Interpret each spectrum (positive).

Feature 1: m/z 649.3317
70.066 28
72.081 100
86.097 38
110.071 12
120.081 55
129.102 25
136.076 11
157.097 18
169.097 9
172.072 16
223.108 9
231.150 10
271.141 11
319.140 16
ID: Fragment formulas: 157.097 C7H13N2O2+, 129.102 C6H13N2O+, 120.081 C8H10N+, 86.097 C5H12N+, 72.081 C4H10N+, 70.066 C4H8N+. C29H45N8O9+; most likely C29H44N8O9 as [M+H]+. No structure assigned. (p = 0.84). It comes off at 2.7 min.

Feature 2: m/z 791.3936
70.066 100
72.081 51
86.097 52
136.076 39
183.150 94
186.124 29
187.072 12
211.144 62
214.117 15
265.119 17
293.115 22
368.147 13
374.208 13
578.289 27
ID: Assigned ions: 211.144 C11H19N2O2+, 183.150 C10H19N2O+, 86.097 C5H12N+, 70.066 C4H8N+. C36H55N8O12+; most likely C36H54N8O12 as [M+H]+. No structure assigned. Likely class: Polypeptides. (p = 0.81). It comes off at 2.7 min.

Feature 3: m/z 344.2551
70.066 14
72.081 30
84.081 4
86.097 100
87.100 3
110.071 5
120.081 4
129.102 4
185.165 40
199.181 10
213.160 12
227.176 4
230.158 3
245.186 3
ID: Tentatively Val-Leu-Ile, CCC(C)C(NC(=O)C(CC(C)C)NC(=O)C(N)C(C)C)C(=O)O or a related isomer (C17H33N3O4, [M+H]+). Likely class: Polypeptides. (p = 0.51). It comes off at 2.7 min.
Candidates for C17H33N3O4 [M+H]+, with the chance of each: Val-Ile-Ile, CCC(C)C(NC(=O)C(NC(=O)C(N)C(C)C)C(C)CC)C(=O)O (0.06); Val-Ile-Leu, CCC(C)C(NC(=O)C(N)C(C)C)C(=O)NC(CC(C)C)C(=O)O (0.04); Val-Leu-Ile, CCC(C)C(NC(=O)C(CC(C)C)NC(=O)C(N)C(C)C)C(=O)O (0.03); other (0.87)

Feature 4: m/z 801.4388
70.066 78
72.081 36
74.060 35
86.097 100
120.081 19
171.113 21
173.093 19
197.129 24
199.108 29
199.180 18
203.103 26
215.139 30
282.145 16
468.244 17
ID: By mass alone: 86.097 C5H12N+, 72.081 C4H10N+, 70.066 C4H8N+. No confident formula. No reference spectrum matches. It comes off at 2.8 min.

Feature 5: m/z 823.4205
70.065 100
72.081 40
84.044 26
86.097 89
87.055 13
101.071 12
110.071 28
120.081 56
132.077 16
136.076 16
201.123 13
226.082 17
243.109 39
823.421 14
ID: By mass alone: 120.081 C8H10N+, 86.097 C5H12N+, 70.065 C4H8N+. No confident formula. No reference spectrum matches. It comes off at 2.8 min.

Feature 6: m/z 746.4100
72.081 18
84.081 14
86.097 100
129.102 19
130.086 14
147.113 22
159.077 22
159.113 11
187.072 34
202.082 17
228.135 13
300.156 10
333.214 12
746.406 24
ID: By mass alone: 159.077 C6H11N2O3+, 147.113 C6H15N2O2+, 86.097 C5H12N+. No confident formula. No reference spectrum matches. It comes off at 2.8 min.

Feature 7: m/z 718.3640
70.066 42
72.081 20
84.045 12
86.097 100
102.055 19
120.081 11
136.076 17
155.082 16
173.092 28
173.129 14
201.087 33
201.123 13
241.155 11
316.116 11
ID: By mass alone: 173.092 C7H13N2O3+, 86.097 C5H12N+, 70.066 C4H8N+. No confident formula. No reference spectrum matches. It comes off at 2.8 min.

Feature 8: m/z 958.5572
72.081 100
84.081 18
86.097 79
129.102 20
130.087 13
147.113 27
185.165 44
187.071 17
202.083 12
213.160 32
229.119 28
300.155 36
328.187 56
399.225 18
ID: Tentative composition C42H76N11O14+. Likely class: Carboxylic acids and derivatives. (p = 0.89). It comes off at 2.8 min.

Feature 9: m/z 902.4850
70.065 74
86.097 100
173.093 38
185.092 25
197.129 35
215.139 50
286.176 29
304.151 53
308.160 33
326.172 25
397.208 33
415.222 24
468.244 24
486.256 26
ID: Tentative composition C39H68N9O15+. (p = 0.66). It comes off at 2.8 min.

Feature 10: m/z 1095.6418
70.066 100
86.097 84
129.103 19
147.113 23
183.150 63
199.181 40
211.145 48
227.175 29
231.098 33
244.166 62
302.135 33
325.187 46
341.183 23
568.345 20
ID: Fragments: 244.166 C11H22N3O3+, 183.150 C10H19N2O+, 86.097 C5H12N+, 70.066 C4H8N+. C50H87N12O15+; most likely C50H86N12O15 as [M+H]+. No structure assigned. Likely class: Polypeptides. (p = 0.88). It comes off at 2.8 min.
Candidates for C50H86N12O15 [M+H]+, with the chance of each: CC(C)CC(N)C(=O)NC(CC(C)C)C(=O)NC(C(=O)NC(CCC(=O)O)C(=O)NC(C)C(=O)N1CCCC1C(=O)NC(CC(C)C)C(=O)NC(CC(N)=O)C(=O)N1CCCC1C(=O)NC(CCCCN)C(=O)O)C(C)O (0.18); other (0.82)

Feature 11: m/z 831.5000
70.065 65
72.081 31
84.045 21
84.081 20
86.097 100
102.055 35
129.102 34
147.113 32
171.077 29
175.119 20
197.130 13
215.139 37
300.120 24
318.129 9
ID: By mass alone: 102.055 C4H8NO2+, 86.097 C5H12N+, 70.065 C4H8N+. No confident formula. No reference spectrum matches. It comes off at 2.8 min.

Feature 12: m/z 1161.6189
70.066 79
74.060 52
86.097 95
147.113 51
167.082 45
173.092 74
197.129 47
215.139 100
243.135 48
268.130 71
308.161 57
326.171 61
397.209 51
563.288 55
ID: Fragments: 215.139 C10H19N2O3+, 173.092 C7H13N2O3+, 147.113 C6H15N2O2+, 86.097 C5H12N+, 74.060 C3H8NO+, 70.066 C4H8N+. Tentative composition C50H89N12O17S+. (p = 0.53). It comes off at 2.8 min.

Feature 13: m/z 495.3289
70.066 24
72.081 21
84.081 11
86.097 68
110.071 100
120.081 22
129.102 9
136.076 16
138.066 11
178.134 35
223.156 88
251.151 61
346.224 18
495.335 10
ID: C24H43N6O5+; most likely C24H42N6O5 as [M+H]+. No structure assigned. (p = 0.86). It comes off at 2.8 min.

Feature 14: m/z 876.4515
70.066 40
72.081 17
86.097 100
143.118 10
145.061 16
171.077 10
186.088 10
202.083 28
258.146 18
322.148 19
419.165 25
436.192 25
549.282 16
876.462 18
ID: C37H63N11NaO12+; most likely C37H63N11O12 as [M+Na]+. No structure assigned. This ion alone may not settle the call. (p = 0.76). It comes off at 2.8 min.

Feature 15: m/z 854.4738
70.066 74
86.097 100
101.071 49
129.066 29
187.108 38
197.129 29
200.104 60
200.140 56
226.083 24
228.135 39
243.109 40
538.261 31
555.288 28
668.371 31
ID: Fragment formulas: 200.140 C9H18N3O2+, 200.104 C8H14N3O3+, 86.097 C5H12N+, 70.066 C4H8N+. C37H64N11O12+; most likely C37H63N11O12 as [M+H]+. No structure assigned. (p = 0.88). It comes off at 2.8 min.

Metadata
Organism or sample type: Mus musculus
Mass spectrometer: Q Exactive
Study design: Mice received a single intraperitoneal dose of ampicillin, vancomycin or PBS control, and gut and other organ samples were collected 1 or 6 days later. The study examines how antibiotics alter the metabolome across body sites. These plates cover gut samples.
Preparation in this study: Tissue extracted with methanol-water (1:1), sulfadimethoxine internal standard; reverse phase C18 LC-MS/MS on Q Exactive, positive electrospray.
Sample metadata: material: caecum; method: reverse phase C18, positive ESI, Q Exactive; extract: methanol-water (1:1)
Data set: ABX 3D Mouse Plates 1-16
